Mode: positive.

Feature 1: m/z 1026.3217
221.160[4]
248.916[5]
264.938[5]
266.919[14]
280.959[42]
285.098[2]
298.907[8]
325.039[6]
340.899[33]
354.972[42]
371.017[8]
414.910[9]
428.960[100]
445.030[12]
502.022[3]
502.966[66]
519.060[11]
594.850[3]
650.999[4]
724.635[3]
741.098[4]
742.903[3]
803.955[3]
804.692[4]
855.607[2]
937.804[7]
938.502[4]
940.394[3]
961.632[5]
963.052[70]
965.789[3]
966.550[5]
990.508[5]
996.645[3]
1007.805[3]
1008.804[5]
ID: Ion formula probably C39H63N7O17P3S+. Confidence 0.56. Observed at 21.9 min.
Possible structures for C39H62N7O17P3S [M+H]+ (probability): 0.16 octadecatetraenoyl-CoA, CCC=CCC=CCC=CCC=CCCCCC(=O)SCCNC(=O)CCNC(=O)C(O)C(C)(C)COP(=O)(O)OP(=O)(O)OCC1OC(n2cnc3c(N)ncnc32)C(O)C1OP(=O)(O)O; 0.84 other

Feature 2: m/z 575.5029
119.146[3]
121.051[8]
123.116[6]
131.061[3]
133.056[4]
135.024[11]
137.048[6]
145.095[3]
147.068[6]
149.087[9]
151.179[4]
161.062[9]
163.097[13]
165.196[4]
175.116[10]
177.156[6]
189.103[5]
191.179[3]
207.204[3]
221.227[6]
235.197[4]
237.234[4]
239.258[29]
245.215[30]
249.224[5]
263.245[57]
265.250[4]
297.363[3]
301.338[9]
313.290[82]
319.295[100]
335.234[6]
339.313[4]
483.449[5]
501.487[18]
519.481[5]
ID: Ion formula probably C37H67O4+. Much of the strong signal is not assigned to this ion. Observed at 22.2 min.

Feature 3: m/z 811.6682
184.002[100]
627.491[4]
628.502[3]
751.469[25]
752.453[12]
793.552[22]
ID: Ion formula probably C47H92N2O6P+. Observed at 22.1 min.

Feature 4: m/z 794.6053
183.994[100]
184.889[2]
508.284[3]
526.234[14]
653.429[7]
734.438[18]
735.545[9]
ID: Probably PC 38:3, C46H86NO8P, as [M+H-H2O]+. Confidence 0.72. Observed at 21.5 min.

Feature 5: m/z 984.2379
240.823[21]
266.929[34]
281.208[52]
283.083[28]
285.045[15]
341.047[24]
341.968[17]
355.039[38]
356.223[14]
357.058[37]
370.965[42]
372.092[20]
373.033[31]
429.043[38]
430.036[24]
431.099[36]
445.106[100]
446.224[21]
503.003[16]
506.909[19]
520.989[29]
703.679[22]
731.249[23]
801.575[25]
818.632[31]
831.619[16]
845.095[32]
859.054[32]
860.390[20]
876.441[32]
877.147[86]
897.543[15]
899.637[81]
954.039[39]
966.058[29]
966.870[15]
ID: Likely siloxane background ion. This scan alone may not settle the call. Confidence 0.93. Observed at 21.8 min.

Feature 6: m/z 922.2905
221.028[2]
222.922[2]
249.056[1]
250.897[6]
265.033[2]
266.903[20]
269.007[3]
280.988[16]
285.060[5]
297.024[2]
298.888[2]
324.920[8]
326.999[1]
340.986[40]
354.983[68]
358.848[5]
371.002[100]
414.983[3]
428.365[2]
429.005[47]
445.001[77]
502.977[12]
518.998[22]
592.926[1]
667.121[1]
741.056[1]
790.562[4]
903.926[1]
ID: Likely siloxane background ion. This scan alone may not settle the call. Confidence 0.93. Observed at 22.2 min.

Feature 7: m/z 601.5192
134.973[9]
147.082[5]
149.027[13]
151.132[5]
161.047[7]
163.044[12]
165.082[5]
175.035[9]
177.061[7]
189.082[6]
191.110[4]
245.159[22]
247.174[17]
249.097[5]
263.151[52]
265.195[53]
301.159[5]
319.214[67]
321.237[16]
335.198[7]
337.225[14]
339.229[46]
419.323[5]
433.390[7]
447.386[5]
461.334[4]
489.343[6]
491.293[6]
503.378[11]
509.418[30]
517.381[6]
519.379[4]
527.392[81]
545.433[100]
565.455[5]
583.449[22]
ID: Ion formula probably C39H69O4+. This scan alone may not settle the call. Much of the strong signal is not assigned to this ion. Observed at 22.3 min.

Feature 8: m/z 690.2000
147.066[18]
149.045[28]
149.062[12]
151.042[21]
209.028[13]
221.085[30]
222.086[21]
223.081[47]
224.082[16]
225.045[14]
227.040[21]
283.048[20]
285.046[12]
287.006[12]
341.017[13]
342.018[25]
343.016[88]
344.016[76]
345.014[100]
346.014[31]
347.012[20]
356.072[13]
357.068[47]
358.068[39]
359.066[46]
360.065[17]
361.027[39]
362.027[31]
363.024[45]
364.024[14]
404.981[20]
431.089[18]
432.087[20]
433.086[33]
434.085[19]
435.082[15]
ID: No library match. Candidate ion formulas, none certain: C30H37NNaO16+ 0.13. Observed at 21.5 min.

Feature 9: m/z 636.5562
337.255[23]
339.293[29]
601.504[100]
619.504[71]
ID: Ion formula probably C39H74NO5+. Observed at 22.3 min.

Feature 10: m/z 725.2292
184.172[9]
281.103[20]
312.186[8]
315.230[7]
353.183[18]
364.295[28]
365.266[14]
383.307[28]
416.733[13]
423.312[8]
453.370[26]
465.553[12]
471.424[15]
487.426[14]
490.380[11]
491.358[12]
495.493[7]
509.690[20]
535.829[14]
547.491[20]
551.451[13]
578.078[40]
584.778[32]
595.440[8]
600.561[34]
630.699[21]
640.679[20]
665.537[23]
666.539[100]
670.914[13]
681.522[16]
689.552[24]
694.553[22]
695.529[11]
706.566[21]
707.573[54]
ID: Ion formula probably C33H41O18+. Much of the strong signal is not assigned to this ion. Observed at 21.4 min.

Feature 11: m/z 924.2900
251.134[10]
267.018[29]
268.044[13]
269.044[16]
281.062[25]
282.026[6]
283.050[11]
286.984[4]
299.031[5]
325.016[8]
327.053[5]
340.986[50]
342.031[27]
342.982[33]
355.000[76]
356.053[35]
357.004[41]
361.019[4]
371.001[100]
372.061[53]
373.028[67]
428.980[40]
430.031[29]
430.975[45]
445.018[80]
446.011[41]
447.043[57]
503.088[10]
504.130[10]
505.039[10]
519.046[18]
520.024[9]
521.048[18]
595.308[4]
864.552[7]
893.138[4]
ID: Likely siloxane background ion. This scan alone may not settle the call. Confidence 0.93. Observed at 22.2 min.

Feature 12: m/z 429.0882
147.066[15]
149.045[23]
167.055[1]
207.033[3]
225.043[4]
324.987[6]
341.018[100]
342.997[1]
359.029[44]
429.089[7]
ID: Likely siloxane background ion. Confidence 0.95. Observed at 21.5 min.

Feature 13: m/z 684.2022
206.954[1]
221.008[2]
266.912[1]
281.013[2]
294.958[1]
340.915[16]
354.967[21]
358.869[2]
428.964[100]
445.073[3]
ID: Likely siloxane background ion. This scan alone may not settle the call. Confidence 0.93. Observed at 21.5 min.

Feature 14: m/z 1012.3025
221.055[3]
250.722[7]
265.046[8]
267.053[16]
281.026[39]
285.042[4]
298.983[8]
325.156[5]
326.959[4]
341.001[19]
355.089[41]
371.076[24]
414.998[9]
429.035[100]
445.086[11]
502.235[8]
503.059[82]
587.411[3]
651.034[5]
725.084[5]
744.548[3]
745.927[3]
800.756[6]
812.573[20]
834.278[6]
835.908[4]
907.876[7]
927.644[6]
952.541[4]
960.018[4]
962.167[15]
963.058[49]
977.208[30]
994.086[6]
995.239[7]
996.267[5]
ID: Likely siloxane background ion. This scan alone may not settle the call. Confidence 0.93. Observed at 21.5 min.

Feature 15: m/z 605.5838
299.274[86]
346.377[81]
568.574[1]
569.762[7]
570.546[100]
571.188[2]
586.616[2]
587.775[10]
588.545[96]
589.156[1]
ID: Likely inorganic or metal-containing ion. This scan alone may not settle the call. Confidence 0.78. Observed at 22.6 min.

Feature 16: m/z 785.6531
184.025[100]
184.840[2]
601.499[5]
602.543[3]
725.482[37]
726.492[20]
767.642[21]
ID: Ion formula probably C45H90N2O6P+. Observed at 21.9 min.

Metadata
Sample origin: Homo sapiens
Acquired on: LTQ Velos ETD
Method: LC-MS/MS lipidomics, positive mode
Material: blood plasma
Clinical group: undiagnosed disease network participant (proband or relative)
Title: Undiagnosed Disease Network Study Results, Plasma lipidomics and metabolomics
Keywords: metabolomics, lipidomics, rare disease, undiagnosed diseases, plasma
